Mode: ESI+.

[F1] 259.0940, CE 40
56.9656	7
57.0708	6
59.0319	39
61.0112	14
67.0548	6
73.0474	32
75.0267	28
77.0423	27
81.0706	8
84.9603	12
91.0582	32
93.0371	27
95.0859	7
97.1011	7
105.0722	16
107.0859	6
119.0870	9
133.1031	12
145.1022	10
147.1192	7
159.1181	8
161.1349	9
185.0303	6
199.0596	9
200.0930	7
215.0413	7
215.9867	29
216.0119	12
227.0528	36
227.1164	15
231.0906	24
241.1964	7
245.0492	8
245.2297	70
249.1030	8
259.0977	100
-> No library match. No confident formula. By mass alone: 145.1022 C11H13+, 107.0859 C8H11+, 97.1011 C7H13+, 95.0859 C7H11+, 81.0706 C6H9+, 67.0548 C5H7+, 57.0708 C4H9+. The spectrum may be mixed. It comes off at 419 s.

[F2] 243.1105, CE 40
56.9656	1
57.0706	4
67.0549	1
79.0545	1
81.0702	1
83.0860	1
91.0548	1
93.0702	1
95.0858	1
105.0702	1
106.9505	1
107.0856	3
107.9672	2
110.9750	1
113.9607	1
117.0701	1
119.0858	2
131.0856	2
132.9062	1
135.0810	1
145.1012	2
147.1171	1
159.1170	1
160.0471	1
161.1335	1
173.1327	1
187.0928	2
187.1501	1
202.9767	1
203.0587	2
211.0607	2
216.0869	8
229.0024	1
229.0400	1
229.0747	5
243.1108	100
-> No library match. No confident formula. By mass alone: 147.1171 C11H15+, 145.1012 C11H13+, 135.0810 C9H11O+, 131.0856 C10H11+, 119.0858 C9H11+, 117.0701 C9H9+, 107.0856 C8H11+, 105.0702 C8H9+, 95.0858 C7H11+, 93.0702 C7H9+, 91.0548 C7H7+, 83.0860 C6H11+, 81.0702 C6H9+, 79.0545 C6H7+, 67.0549 C5H7+, 57.0706 C4H9+. It comes off at 419 s.

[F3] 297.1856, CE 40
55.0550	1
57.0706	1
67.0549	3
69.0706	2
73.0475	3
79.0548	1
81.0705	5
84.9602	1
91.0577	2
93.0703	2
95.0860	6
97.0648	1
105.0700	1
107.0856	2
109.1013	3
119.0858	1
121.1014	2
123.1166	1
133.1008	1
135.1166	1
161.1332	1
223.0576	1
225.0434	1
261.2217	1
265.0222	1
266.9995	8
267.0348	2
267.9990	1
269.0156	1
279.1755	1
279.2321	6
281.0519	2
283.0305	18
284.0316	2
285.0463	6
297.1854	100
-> Probably not a sample metabolite as such: magnesium adduct ion, MgC14H29N2OS+. A better scan would help confirm this. Confidence 0.93. It comes off at 419 s.

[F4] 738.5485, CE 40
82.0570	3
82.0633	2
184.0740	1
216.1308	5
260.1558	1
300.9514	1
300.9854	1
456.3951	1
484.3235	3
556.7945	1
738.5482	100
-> Best ion formula, uncertain: C40H77NNaO9+. A better scan would help confirm this. It comes off at 419 s.

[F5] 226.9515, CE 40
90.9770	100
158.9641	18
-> Probably not a sample metabolite as such: salt cluster ion, C3H3O6Na4+. A better scan would help confirm this. Confidence 0.95. It comes off at 418 s.

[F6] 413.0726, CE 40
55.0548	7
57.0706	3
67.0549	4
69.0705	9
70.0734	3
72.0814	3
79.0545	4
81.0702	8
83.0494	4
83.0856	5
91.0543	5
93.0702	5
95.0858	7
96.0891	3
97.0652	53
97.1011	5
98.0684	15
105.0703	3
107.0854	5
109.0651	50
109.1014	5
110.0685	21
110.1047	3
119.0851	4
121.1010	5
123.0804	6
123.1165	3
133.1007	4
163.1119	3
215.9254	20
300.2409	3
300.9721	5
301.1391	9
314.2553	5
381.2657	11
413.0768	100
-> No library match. No confident formula. By mass alone: 123.1165 C9H15+, 121.1010 C9H13+, 119.0851 C9H11+, 109.1014 C8H13+, 109.0651 C7H9O+, 107.0854 C8H11+, 105.0703 C8H9+, 97.1011 C7H13+, 97.0652 C6H9O+, 95.0858 C7H11+, 93.0702 C7H9+, 91.0543 C7H7+, 83.0856 C6H11+, 83.0494 C5H7O+, 81.0702 C6H9+, 79.0545 C6H7+, 72.0814 C4H10N+, 69.0705 C5H9+, 67.0549 C5H7+, 57.0706 C4H9+, 55.0548 C4H7+. The spectrum may be mixed. It comes off at 419 s.

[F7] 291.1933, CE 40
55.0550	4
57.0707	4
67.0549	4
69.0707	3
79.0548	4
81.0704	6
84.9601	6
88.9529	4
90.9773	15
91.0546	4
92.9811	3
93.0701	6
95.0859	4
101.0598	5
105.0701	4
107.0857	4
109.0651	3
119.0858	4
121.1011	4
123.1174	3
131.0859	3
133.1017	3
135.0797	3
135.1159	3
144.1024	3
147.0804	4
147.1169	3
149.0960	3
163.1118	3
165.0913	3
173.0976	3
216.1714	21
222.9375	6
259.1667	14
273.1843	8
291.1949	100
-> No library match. No confident formula. Losses from the precursor: H2O to 273.1843, CH4O to 259.1667. By mass alone: 144.1024 C7H14NO2+, 123.1174 C9H15+, 121.1011 C9H13+, 109.0651 C7H9O+, 107.0857 C8H11+, 101.0598 C5H9O2+, 95.0859 C7H11+, 93.0701 C7H9+, 91.0546 C7H7+, 81.0704 C6H9+, 79.0548 C6H7+, 69.0707 C5H9+, 67.0549 C5H7+, 57.0707 C4H9+, 55.0550 C4H7+. The spectrum may be mixed. It comes off at 418 s.

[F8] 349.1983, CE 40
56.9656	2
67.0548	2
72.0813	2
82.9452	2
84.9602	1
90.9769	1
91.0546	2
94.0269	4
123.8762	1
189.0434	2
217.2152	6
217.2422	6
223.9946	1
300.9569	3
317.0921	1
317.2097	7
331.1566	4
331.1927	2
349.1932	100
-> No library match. No confident formula. By mass alone: 91.0546 C7H7+, 72.0813 C4H10N+, 67.0548 C5H7+. It comes off at 418 s.

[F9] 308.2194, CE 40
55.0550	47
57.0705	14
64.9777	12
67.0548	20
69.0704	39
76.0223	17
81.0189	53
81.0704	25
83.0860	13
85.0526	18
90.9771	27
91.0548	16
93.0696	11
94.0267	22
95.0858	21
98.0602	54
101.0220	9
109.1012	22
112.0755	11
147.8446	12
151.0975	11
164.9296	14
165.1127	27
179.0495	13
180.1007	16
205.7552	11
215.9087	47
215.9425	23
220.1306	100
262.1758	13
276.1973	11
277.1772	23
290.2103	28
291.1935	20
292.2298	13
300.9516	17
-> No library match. No confident formula. Losses from the precursor: NH3 to 291.1935, H2O to 290.2103, CH5N to 277.1772. By mass alone: 109.1012 C8H13+, 98.0602 C5H8NO+, 95.0858 C7H11+, 93.0696 C7H9+, 91.0548 C7H7+, 83.0860 C6H11+, 81.0704 C6H9+, 69.0704 C5H9+, 67.0548 C5H7+, 57.0705 C4H9+, 55.0550 C4H7+. It comes off at 419 s.

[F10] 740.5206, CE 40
67.0549	13	C5H7+
69.0710	9	C5H9+
83.0859	9	C6H11+
95.0852	11	C7H11+
95.9338	9
111.1351	10
124.9373	10
184.0739	12	C5H15NO4P+
212.1225	10
300.9521	26
306.2788	100	C20H36NO+
433.2314	37
461.2057	12
671.8696	11
-> Best ion formula, uncertain: C41H75NO8P+. Class: Glycerophospholipids. Confidence 0.78. It comes off at 420 s.

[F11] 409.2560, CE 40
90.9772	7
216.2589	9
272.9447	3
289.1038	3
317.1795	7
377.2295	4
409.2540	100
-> Best ion formula, uncertain: C21H38NaO6+. Another ion of the same compound would help confirm this. The spectrum may be mixed. It comes off at 418 s.

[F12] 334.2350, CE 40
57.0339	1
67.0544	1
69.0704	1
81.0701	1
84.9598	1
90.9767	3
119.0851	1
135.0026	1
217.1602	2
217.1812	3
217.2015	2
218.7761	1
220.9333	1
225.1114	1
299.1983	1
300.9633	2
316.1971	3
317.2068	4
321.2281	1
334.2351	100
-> Best ion formula, uncertain: C18H33NNaO3+. A better scan would help confirm this. The spectrum may be mixed. It comes off at 418 s.

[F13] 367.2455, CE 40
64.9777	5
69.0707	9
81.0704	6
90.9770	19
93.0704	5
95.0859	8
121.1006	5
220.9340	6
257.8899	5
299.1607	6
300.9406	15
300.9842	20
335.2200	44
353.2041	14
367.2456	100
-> Best ion formula, uncertain: C19H36NaO5+. Another ion of the same compound would help confirm this. It comes off at 420 s.

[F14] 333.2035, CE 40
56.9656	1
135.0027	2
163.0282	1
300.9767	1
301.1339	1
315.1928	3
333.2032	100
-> Best ion formula, uncertain: C18H30NaO4+. It comes off at 418 s.

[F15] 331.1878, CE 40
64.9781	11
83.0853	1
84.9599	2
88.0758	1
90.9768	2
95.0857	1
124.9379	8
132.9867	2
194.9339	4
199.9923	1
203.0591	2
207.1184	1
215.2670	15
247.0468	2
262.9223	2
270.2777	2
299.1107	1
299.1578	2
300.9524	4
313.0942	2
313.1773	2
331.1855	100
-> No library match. No confident formula. Losses from the precursor: H2O to 313.1773. By mass alone: 95.0857 C7H11+, 88.0758 C4H10NO+, 83.0853 C6H11+. It comes off at 418 s.

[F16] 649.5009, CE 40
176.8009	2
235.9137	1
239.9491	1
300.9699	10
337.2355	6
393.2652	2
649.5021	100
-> Ion formula C37H70NaO7+; adduct and structure open. A better scan would help confirm this. It comes off at 419 s.

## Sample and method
Sample origin: Triticum aestivum
Mass spectrometer: Thermo Q Exactive HF-X Orbitrap
Method: positive polarity, C18
Material: grain
Strain: Zhengmai 7698
Extract: 80% methanol
Sample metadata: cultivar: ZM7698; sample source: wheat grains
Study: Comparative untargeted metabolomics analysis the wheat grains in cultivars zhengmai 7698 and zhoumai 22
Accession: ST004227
